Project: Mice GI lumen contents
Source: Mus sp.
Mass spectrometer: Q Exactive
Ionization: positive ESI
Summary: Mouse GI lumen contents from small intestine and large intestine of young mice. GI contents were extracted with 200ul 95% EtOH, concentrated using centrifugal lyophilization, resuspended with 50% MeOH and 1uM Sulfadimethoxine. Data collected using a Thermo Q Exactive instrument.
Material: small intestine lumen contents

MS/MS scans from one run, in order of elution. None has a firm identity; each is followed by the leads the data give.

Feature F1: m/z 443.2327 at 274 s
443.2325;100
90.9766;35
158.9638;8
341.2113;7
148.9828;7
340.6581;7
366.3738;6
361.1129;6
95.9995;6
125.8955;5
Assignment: Tentative composition C28H31N2O3+.

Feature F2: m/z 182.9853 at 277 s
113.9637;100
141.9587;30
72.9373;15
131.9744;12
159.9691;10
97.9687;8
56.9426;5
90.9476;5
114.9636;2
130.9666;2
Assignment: Likely inorganic or metal-containing ion.

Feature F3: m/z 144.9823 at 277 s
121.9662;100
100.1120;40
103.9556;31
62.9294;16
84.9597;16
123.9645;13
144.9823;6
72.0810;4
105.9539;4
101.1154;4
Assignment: Likely inorganic or metal-containing ion.

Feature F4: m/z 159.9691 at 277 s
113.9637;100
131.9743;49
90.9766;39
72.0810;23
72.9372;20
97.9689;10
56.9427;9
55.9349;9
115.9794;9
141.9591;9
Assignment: Likely inorganic or metal-containing ion.

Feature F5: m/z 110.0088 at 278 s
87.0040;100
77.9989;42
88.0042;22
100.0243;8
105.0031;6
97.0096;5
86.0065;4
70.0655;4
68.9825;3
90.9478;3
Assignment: Probably not a sample metabolite as such: magnesium adduct ion, MgC3H4NO2+.

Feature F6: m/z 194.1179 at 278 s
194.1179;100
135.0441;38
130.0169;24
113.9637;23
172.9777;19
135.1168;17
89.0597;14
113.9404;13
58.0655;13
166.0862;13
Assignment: Tentative composition C11H16NO2+.

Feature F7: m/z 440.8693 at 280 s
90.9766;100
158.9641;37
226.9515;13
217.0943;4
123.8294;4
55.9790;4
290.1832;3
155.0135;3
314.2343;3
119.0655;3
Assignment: Likely inorganic or metal-containing ion.

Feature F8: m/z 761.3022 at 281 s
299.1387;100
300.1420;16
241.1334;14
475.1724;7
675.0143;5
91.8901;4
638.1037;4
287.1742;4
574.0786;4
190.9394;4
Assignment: [M+H]+ of C39H44N4O12; a weak lead is Bilirubin glucuronide, C=CC1=C(C)C(=Cc2[nH]c(Cc3[nH]c(C=C4NC(=O)C(C)=C4C=C)c(C)c3CCC(=O)O)c(CCC(=O)OC3OC(C(=O)O)C(O)C(O)C3O)c2C)NC1=O or something close to it. Class: Tetrapyrroles and derivatives.
Possible structures for C39H44N4O12 [M+H]+ (probability): Bilirubin glucuronide, C=CC1=C(C)C(=Cc2[nH]c(Cc3[nH]c(C=C4NC(=O)C(C)=C4C=C)c(C)c3CCC(=O)O)c(CCC(=O)OC3OC(C(=O)O)C(O)C(O)C3O)c2C)NC1=O, p=23% | mono(glucosyluronic acid)bilirubin, C=CC1=C(C)C(=Cc2[nH]c(Cc3[nH]c(C=C4NC(=O)C(C)=C4C=C)c(C)c3CCC(=O)OC3OC(C(=O)O)C(O)C(O)C3O)c(CCC(=O)O)c2C)NC1=O, p=21% | C=CC1=C(C)C(=Cc2[nH]c(Cc3[nH]c(C=C4NC(=O)C(C)=C4C=C)c(C)c3CCC(=O)O)c(CCC(=O)OC3C(O)C(O)OC(C(=O)O)C3O)c2C)NC1=O, p=3% | C=CC1=C(C)C(=Cc2[nH]c(Cc3[nH]c(C=C4NC(=O)C(C)=C4C=C)c(C)c3CCC(=O)O)c(CCC(=O)OC3C(O)OC(C(=O)O)C(O)C3O)c2C)NC1=O, p=3% | not listed, p=50%
Assigned peaks: m/z 241.1334 C15H17N2O+ | m/z 299.1387 C17H19N2O3+ | m/z 475.1724 C23H27N2O9+

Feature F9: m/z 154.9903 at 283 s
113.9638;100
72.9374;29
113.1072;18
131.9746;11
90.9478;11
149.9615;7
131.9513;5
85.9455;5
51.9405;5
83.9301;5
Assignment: Likely inorganic or metal-containing ion.

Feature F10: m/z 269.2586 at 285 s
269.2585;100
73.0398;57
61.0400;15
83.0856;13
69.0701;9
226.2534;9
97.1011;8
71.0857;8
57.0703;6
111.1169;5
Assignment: Ion C16H33N2O+, likely [M+H]+ of C16H32N2O; structure open.
Assigned peaks: m/z 57.0703 C4H9+ | m/z 69.0701 C5H9+ | m/z 71.0857 C5H11+ (C11H22N2O lost) | m/z 73.0398 C2H5N2O+ (C14H28 lost) | m/z 83.0856 C6H11+ (C10H22N2O lost) | m/z 97.1011 C7H13+ (C9H20N2O lost) | m/z 111.1169 C8H15+ (C8H18N2O lost) | m/z 226.2534 C15H32N+ (HNCO lost) | m/z 269.2585 C16H33N2O+ precursor

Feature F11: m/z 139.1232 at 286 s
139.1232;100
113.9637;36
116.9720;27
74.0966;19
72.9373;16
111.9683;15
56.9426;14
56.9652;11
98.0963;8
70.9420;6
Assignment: Tentative composition C8H15N2+. This spectrum alone may not be enough to confirm it.

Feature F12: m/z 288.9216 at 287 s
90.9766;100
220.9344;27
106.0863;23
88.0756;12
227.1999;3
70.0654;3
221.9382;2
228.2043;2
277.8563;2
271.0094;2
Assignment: Likely inorganic or metal-containing ion.

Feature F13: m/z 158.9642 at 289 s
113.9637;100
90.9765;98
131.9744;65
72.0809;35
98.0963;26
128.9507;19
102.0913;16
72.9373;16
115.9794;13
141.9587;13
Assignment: Likely inorganic or metal-containing ion.

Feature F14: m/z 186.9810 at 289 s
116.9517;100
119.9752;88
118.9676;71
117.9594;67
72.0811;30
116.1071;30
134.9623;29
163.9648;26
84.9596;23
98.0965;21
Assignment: Likely inorganic or metal-containing ion.

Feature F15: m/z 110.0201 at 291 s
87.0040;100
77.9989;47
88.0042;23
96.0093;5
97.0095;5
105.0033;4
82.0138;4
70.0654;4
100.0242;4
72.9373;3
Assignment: Probably not a sample metabolite as such: magnesium adduct ion, MgC2H4N3O+.
